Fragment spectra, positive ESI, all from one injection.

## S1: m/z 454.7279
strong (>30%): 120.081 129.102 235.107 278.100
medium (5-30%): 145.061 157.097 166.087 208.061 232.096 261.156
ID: Small ions: 145.061 C5H9N2O3+. It comes off at 102 s.

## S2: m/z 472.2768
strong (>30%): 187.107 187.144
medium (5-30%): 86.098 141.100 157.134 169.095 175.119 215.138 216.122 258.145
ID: Ion C21H38N5O7+, likely [M+H]+ of C21H37N5O7; structure open. A better scan would help confirm this. It comes off at 101 s.
Fragment ions: 258.145: C11H20N3O4+; 216.122: C10H18NO4+; 215.138: C10H19N2O3+; 187.144: C9H19N2O2+; 187.107: C8H15N2O3+; 175.119: C6H15N4O2+; 169.095: C6H11N5O+•
Chance of each structure for C21H37N5O7 [M+H]+: CC(C)CC(NC(=O)C(N)C(C)O)C(=O)NC(C)C(=O)N1CCCC1C(=O)NC(C)C(=O)O (in silico), p=0.14; none of these, p=0.86

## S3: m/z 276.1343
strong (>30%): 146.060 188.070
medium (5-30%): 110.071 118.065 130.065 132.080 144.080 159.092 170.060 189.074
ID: Likely Alanyl-tryptophan, CC(N)C(=O)NC(Cc1c[nH]c2ccccc12)C(=O)O or a close isomer (C14H17N3O3, [M+H]+). Likely class: Carboxylic acids and derivatives. It comes off at 100 s.
Fragment ions: 188.070: C11H10NO2+ (loss of C3H8N2O); 170.060: C11H8NO+; 159.092: C10H11N2+; 146.060: C9H8NO+; 144.080: C10H10N+; 132.080: C9H10N+; 130.065: C9H8N+; 118.065: C8H8N+; 110.071: C5H8N3+
Chance of each structure for C14H17N3O3 [M+H]+: Alanyl-tryptophan, CC(N)C(=O)NC(Cc1c[nH]c2ccccc12)C(=O)O, p=0.71; none of these, p=0.29

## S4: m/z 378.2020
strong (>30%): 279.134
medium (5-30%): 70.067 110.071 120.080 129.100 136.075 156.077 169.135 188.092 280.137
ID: [M+H]+ of C19H27N3O5; a weak lead is Val-Pro-Tyr, CC(C)C(N)C(=O)N1CCCC1C(=O)NC(Cc1ccc(O)cc1)C(=O)O or something close to it. Likely class: Carboxylic acids and derivatives. It comes off at 128 s.
Fragment ions: 279.134: C14H19N2O4+ (loss of C5H9NO); 188.092: C8H14NO4+; 156.077: C6H10N3O2+; 136.075: C8H10NO+; 110.071: C5H8N3+
Chance of each structure for C19H27N3O5 [M+H]+: Val-Pro-Tyr, CC(C)C(N)C(=O)N1CCCC1C(=O)NC(Cc1ccc(O)cc1)C(=O)O, p=0.63; none of these, p=0.37

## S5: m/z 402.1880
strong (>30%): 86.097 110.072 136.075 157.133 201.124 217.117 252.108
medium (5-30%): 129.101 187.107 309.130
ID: Small ions: 157.133 C8H17N2O+. It comes off at 98 s.

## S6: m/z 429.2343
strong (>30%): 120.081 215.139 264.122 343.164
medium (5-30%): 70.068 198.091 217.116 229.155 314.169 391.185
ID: Ion C19H33N4O7+, likely [M+H]+ of C19H32N4O7; structure open. Likely class: Polypeptides. A better scan would help confirm this. It comes off at 102 s.
Fragment ions: 264.122: C14H18NO4+; 229.155: C11H21N2O3+; 215.139: C10H19N2O3+; 198.091: C13H12NO+
Chance of each structure for C19H32N4O7 [M+H]+: CC(C)C(N)C(=O)NC(CC(=O)O)C(=O)N1CCCC1C(=O)NC(C(=O)O)C(C)C (in silico), p=0.20; none of these, p=0.80

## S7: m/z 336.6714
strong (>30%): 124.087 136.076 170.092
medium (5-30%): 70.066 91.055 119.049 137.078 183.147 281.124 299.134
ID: Small ions: 136.076 C8H10NO+, 124.087 C6H10N3+. It comes off at 131 s.

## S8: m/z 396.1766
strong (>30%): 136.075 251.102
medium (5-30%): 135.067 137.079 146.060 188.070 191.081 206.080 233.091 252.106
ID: [M+H]+ of C18H25N3O7; a weak lead is Asp-Tyr-Val, CC(C)C(NC(=O)C(Cc1ccc(O)cc1)NC(=O)C(N)CC(=O)O)C(=O)O or something close to it. It comes off at 105 s.
Fragment ions: 251.102: C12H15N2O4+; 233.091: C12H13N2O3+; 206.080: C11H12NO3+; 191.081: C10H11N2O2+; 188.070: C11H10NO2+; 146.060: C9H8NO+; 136.075: C8H10NO+
Chance of each structure for C18H25N3O7 [M+H]+: Asp-Tyr-Val, CC(C)C(NC(=O)C(Cc1ccc(O)cc1)NC(=O)C(N)CC(=O)O)C(=O)O, p=0.68; none of these, p=0.32

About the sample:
Species: Mus musculus
Instrument: impact
Method: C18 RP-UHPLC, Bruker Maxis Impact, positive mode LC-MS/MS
Tags: GNPS, Metabolomics, mus musculus
